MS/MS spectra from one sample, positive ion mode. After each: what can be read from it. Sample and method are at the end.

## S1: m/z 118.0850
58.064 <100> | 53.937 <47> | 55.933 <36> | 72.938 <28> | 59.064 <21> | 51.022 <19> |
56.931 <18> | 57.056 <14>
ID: Ion formula probably C5H12NO2+. Much of the strong signal is not assigned to this ion. It comes off at 6 s.

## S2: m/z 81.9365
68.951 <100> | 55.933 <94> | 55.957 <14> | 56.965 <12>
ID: Likely inorganic or metal-containing ion. Confidence 0.80. It comes off at 19 s.

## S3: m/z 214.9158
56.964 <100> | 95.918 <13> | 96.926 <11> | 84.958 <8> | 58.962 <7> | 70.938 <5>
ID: Likely inorganic or metal-containing ion. Confidence 0.80. It comes off at 19 s.

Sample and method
Source: Antarctic bacteria
Acquired on: Agilent QTOF
Sample metadata: medium: CGA
Dataset: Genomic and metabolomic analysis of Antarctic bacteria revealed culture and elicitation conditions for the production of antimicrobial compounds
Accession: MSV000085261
